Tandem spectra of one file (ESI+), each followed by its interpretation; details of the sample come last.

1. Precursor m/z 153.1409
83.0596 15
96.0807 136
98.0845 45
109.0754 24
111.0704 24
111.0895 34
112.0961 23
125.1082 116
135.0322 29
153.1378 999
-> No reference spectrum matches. No formula scored well. Fragments with one fitting formula: 125.1082 C7H13N2+. Retention 6.8 min.

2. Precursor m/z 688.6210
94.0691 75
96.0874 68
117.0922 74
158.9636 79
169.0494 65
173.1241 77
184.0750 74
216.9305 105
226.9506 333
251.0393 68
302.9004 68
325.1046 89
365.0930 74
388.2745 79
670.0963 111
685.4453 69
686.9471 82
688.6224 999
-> Ion formula C42H83NNaO4+; adduct and structure open. Another ion of the same compound would help confirm this. Retention 6.8 min.

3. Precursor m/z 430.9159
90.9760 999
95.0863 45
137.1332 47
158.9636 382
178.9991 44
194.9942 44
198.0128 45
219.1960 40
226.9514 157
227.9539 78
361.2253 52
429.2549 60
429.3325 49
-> Likely salt cluster ion: C6H6O12Na7+. Confidence 0.84. Retention 6.8 min.

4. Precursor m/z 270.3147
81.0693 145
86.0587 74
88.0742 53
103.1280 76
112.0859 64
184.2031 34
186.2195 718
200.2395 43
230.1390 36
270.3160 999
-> Ion formula probably C18H40N+. Retention 6.8 min.

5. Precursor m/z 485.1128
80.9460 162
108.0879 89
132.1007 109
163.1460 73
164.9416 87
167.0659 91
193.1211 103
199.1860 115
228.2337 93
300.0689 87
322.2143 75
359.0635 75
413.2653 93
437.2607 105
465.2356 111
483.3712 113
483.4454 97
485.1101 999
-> Ion formula probably C23H21F3N2NaO3S+. Another ion of the same compound would help confirm this. Retention 6.8 min.

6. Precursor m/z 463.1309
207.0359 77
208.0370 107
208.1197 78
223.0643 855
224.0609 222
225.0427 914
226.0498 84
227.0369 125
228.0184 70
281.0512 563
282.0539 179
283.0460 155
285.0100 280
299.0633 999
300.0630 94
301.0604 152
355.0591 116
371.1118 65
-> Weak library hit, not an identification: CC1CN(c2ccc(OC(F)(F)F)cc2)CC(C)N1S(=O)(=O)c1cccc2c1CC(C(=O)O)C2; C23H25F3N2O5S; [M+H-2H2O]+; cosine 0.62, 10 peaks. No formula scored well. Retention 6.8 min.

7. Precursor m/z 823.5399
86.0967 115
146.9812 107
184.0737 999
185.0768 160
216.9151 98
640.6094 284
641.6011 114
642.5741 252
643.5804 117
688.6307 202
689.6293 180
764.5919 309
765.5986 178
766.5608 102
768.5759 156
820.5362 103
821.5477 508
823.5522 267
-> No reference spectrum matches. No formula scored well. Fragments with one fitting formula: 86.0967 C5H12N+. Retention 6.9 min.

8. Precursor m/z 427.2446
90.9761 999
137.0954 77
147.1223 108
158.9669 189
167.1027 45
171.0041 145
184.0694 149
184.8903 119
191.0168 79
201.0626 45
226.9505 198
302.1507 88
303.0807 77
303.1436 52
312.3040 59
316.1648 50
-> Ion formula probably C24H36NaO5+. This scan alone may not settle the call. Some main peaks are unassigned, so the spectrum may be mixed. Retention 6.9 min.

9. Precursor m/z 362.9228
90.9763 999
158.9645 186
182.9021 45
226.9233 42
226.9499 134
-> Likely inorganic or metal-containing ion. Confidence 0.80. Retention 6.9 min.

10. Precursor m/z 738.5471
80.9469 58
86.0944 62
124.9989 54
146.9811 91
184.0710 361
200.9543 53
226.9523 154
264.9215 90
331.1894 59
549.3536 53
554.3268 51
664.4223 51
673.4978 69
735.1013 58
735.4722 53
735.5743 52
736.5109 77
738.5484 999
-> Ion formula probably C42H77NO7P+. This scan alone may not settle the call. Retention 6.9 min.

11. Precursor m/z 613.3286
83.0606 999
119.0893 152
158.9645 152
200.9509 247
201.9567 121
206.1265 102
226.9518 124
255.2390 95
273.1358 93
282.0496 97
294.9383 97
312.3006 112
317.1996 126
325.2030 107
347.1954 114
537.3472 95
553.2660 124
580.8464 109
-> Ion formula probably C34H37N12+. This scan alone may not settle the call. Retention 6.9 min.

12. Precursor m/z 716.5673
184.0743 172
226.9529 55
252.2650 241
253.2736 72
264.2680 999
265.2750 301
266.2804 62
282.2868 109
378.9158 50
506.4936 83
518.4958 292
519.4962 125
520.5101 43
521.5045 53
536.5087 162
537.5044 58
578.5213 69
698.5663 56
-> A weak lead: HexCer 34:1;O3, C40H77NO9, [M+H]+. This scan alone may not settle the call. Confidence 0.69. Retention 7.0 min.

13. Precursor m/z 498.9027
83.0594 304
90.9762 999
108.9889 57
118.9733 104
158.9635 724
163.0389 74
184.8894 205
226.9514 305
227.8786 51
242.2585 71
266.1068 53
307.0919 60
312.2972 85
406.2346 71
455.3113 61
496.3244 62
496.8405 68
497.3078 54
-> Likely inorganic or metal-containing ion. Confidence 0.80. Retention 7.0 min.

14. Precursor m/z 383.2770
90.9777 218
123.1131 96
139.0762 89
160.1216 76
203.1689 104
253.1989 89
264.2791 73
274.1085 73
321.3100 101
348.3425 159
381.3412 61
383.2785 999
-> Ion formula probably C22H39O5+. This scan alone may not settle the call. Retention 7.0 min.

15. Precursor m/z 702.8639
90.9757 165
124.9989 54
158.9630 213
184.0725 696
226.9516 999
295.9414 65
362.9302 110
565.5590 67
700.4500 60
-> Likely salt cluster ion: C10O10F15Na6+. This scan alone may not settle the call. Confidence 0.85. Retention 7.0 min.

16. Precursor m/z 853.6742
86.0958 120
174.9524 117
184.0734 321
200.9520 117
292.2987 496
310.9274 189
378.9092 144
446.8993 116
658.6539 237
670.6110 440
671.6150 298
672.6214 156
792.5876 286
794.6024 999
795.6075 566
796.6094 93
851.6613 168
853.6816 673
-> Main product ions: 794.6024 C44H86NNaO7P+, 86.0958 C5H12N+. Ion C47H95N2NaO7P+, likely [M+Na]+ of C47H95N2O7P; structure open. Likely class: Sphingolipids. Confidence 0.76. Retention 7.0 min.

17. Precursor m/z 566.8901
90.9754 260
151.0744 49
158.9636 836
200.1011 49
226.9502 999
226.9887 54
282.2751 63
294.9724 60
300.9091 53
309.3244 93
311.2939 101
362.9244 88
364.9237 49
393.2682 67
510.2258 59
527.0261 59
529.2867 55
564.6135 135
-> Likely salt cluster ion: C8O8F12Na5+. This scan alone may not settle the call. Confidence 0.80. Retention 7.0 min.

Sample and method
Organism or sample type: Cutibacterium acnes
Instrument: maXis
Study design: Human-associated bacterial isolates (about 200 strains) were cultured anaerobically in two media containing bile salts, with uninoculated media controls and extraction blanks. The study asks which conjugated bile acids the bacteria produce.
Sample: extract: methanol; strain: Propionibacterium acnes HL036PA3; material: bacterial culture; method: polar C18 reverse phase, positive ESI, maXis Q-ToF; time: 72 h anaerobic incubation; medium: fecal culture medium with bile salts
Study: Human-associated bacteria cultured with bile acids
